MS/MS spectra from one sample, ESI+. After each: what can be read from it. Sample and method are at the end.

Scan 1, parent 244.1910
strong (>30%): 180.1750 [C12H22N+ (loss of CH2O2 + H2O)] 226.1804 [C13H24NO2+ (loss of H2O)] 226.2155
medium (5-30%): 52.0268 81.0704 [C6H9+] 83.0856 [C6H11+] 95.0854 [C7H11+] 97.1010 [C7H13+] 100.0754 [C5H10NO+] 108.9748 163.1481 [C12H19+ (loss of CH7NO3)] 208.1690 [C13H22NO+ (loss of 2 H2O)] 226.1585 229.0049
Likely formula C13H25NO3 ([M+H]+, ion C13H26NO3+). Eluted at 3.6 min.
Candidates for C13H25NO3 [M+H]+, with the chance of each: CN(C)C(=O)CCCCCCCCCC(=O)O (in silico) 9%; N-Undecanoylglycine, CCCCCCCCCCC(=O)NCC(=O)O 4%; 12-formamidododecanoic acid, O=CNCCCCCCCCCCCC(=O)O 4%; 12-(methylamino)-12-oxododecanoic acid, CNC(=O)CCCCCCCCCCC(=O)O 3%; not listed 80%

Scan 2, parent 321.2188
strong (>30%): 196.1331 [C11H18NO2+]
medium (5-30%): 60.9988 80.0081 136.1123 [C9H14N+] 178.1219 [C11H16NO+] 261.1968 [C16H25N2O+ (loss of C2H4O2)]
Tentative composition C18H29N2O3+. Eluted at 3.7 min.

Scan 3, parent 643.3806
strong (>30%): 76.0396 [C2H6NO2+] 432.3106 [C26H42NO4+]
medium (5-30%): 85.0650 [C5H9O+] 135.1168 [C10H15+] 141.0181 [C6H5O4+] 147.1168 [C11H15+] 201.1636 [C15H21+] 321.2581 [C24H33+] 339.2676 [C24H35O+] 402.3014 [C25H40NO3+] 414.3003 [C26H40NO3+]
weak (<5%): 149.1326 [C11H17+] 161.1329 [C12H17+] 432.3712
Tentatively Glycochenodeoxycholic acid 3-glucuronide, CC(CCC(=O)NCC(=O)O)C1CCC2C3C(O)CC4CC(OC5OC(C(=O)O)C(O)C(O)C5O)CCC4(C)C3CCC12C or a related isomer (C32H51NO11, [M+NH4]+). Likely class: Steroids and steroid derivatives. Eluted at 3.8 min.
Candidates for C32H51NO11 [M+NH4]+, with the chance of each: Glycochenodeoxycholic acid 3-glucuronide, CC(CCC(=O)NCC(=O)O)C1CCC2C3C(O)CC4CC(OC5OC(C(=O)O)C(O)C(O)C5O)CCC4(C)C3CCC12C 33%; not listed 67%

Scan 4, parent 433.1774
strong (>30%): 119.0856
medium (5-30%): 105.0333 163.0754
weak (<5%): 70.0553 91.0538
Low-mass fragments fit 119.0856 C9H11+. Formula candidates: C23H30O6P+, score 0.29. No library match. Eluted at 5.3 min.

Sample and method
Species: Homo sapiens
MS platform: Q Exactive
Clinical group: osteoarthritis
Material: plasma
Dataset: 05122022 Osteoarthritis plasma
